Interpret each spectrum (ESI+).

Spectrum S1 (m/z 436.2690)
TOP [>60%]: 436.2697 [precursor], 290.2123 [C18H28NO2+]
MID [5-25%]: 291.2147, 292.2236, 274.2194, 418.2547, 308.2222 [C18H30NO3+], 262.2162
Result: C24H38NO6+; most likely C24H37NO6 as [M+H]+. No structure assigned. A better scan would help confirm this. Confidence 0.71. Elutes at 4.9 min.

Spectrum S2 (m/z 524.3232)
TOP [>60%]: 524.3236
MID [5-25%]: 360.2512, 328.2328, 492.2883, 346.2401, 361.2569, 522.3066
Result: The ion is C28H46NO8+. A better scan would help confirm this. Elutes at 5.0 min.

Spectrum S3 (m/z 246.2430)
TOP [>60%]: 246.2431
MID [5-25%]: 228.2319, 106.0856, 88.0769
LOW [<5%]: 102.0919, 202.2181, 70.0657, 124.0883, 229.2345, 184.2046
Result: The ion is C14H32NO2+. Elutes at 5.1 min.

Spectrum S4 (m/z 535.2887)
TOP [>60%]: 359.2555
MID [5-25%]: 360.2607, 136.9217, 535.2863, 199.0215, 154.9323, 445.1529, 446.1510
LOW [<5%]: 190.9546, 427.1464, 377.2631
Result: The ion is C27H44NaO9+. A better scan would help confirm this. Elutes at 5.3 min.

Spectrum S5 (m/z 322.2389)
TOP [>60%]: 322.2383 [precursor]
HIGH [25-60%]: 290.2121 [C18H28NO2+]
MID [5-25%]: 291.2161, 179.1308 [C11H17NO+•], 262.2182 [C17H28NO+], 136.0763 [C8H10NO+]
LOW [<5%]: 123.0676, 192.1380, 122.0611 [C7H8NO+], 263.2215, 137.0802, 180.1374
Result: [M+H]+ of C19H31NO3; a weak lead is methyl 12-(5-hydroxy-6-methyl-2-pyridinyl)dodecanoate, COC(=O)CCCCCCCCCCCc1ccc(O)c(C)n1 or something close to it. Confidence 0.50. Elutes at 5.3 min.
Structure candidates for C19H31NO3 [M+H]+, most likely first: methyl 12-(5-hydroxy-6-methyl-2-pyridinyl)dodecanoate, COC(=O)CCCCCCCCCCCc1ccc(O)c(C)n1 (0.27); none of these (0.73)

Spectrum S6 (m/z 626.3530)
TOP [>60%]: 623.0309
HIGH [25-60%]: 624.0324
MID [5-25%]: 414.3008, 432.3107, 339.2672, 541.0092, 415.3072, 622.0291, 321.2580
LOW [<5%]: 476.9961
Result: C32H52NO11+; most likely C32H51NO11 as [M+H]+. No structure assigned. Some main peaks are unassigned, so the spectrum may be mixed. Elutes at 5.4 min.

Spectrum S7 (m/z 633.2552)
TOP [>60%]: 299.1404 [C17H19N2O3+]
HIGH [25-60%]: 633.2571 [precursor], 300.1434
MID [5-25%]: 429.1648, 327.1343 [C18H19N2O4+], 301.1173 [C13H19NO7+•], 255.1133 [C15H15N2O2+], 427.1556 [C27H23O5+], 317.1138 [C16H17N2O5+], 205.0954, 428.1496, 271.1105, 286.1331, 299.1004 [C11H15N4O6+], 287.1332, 326.1246 [C15H20NO7+], 285.1182, 430.1688, 301.1508 [C11H25O9+]
LOW [<5%]: 206.1028 [C8H16NO5+], 315.1383 [C22H19O2+], 411.1519 [C17H23N4O8+]
Result: Ion formula probably C33H37N4O9+. Confidence 0.66. Elutes at 5.8 min.

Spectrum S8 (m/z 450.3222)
TOP [>60%]: 414.2993, 339.2687 [C24H35O+]
HIGH [25-60%]: 201.1649 [C15H21+], 321.2552, 215.1817, 161.1337 [C12H17+], 415.3070
MID [5-25%]: 175.1493 [C13H19+], 158.0822 [C7H12NO3+], 119.0861 [C9H11+], 159.1166 [C12H15+], 211.1494 [C16H19+], 95.0867 [C7H11+], 189.1651 [C14H21+], 121.1015 [C9H13+], 322.2643, 177.1266, 149.1347, 135.1169 [C10H15+], 238.1456 [C13H20NO3+], 217.1573, 131.0851 [C10H11+]
Result: The ion is C26H44NO5+. Class: Steroids and steroid derivatives. Confidence 1.00. Elutes at 5.8 min.

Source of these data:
Source: Homo sapiens
Acquired on: maXis
Preparation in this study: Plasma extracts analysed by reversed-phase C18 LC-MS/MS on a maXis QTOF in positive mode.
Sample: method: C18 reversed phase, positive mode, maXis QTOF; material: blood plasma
Data set: ONR - Human-Plasma - QTOF
Tags: human, plasma
